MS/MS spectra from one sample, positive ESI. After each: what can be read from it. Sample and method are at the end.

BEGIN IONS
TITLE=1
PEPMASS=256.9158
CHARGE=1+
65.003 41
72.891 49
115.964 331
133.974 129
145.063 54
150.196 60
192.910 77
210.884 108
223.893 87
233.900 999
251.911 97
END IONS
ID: Likely inorganic or metal-containing ion. Confidence 0.80. Observed at 6.3 min.

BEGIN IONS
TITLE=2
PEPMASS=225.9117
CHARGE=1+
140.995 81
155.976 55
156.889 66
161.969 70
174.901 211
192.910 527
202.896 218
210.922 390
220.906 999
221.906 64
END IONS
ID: Likely inorganic or metal-containing ion. Confidence 0.80. Observed at 6.3 min.

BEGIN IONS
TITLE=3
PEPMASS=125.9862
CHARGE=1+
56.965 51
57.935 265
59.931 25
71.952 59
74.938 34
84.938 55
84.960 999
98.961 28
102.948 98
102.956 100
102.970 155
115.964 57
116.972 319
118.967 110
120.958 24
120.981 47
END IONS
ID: Likely inorganic or metal-containing ion. Confidence 0.80. Observed at 6.3 min.

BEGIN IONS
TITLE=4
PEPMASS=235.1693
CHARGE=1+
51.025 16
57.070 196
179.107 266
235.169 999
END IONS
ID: Tentatively 3,5-Ditert-butyl-4-hydroxybenzaldehyde, CC(C)(C)c1cc(C=O)cc(C(C)(C)C)c1O or a related isomer (C15H22O2, [M+H]+). Confidence 0.52. Observed at 6.3 min.
Structure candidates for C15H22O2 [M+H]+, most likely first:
  48% 3,5-Ditert-butyl-4-hydroxybenzaldehyde, CC(C)(C)c1cc(C=O)cc(C(C)(C)C)c1O
  13% 3,5-Di-tert-butylsalicylaldehyde, CC(C)(C)c1cc(C=O)c(O)c(C(C)(C)C)c1
  13% 1-(4-butoxyphenyl)pentan-1-one, CCCCOc1ccc(C(=O)CCCC)cc1
  26% other
Peak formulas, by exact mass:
  57.070 C4H9+ (C11H14O2 lost)
  179.107 C11H15O2+ (C4H8 lost)
  235.169 C15H23O2+ precursor

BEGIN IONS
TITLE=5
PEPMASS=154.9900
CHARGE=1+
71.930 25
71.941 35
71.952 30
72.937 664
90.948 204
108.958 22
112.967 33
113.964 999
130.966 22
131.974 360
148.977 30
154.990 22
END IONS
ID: Likely inorganic or metal-containing ion. Confidence 0.80. Observed at 6.3 min.

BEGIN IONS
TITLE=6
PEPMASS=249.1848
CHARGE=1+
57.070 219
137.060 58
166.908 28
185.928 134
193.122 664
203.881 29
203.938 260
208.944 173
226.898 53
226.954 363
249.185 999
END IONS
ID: Likely 3',5'-Bis(tert-butyl)-4'-hydroxyacetophenone, CC(=O)c1cc(C(C)(C)C)c(O)c(C(C)(C)C)c1 (C16H24O2, [M+H]+). Observed at 6.3 min.

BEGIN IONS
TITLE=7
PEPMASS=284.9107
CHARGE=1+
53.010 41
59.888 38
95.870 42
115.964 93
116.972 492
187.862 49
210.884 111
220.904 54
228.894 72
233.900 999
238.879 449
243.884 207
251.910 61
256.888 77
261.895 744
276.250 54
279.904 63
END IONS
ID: Likely inorganic or metal-containing ion. Confidence 0.80. Observed at 6.4 min.

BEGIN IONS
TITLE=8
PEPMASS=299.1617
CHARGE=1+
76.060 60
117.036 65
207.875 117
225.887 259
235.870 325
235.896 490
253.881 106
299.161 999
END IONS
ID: The ion is C12H28O6P+. A better scan would help confirm this. Much of the strong signal is not assigned to this ion. Observed at 6.4 min.

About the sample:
Acquired on: Q Exactive
Run type: blank
Method: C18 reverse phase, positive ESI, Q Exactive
Data set: ABX 3D Mouse Plates 17-21
Tags: Antibiotics, mouse models
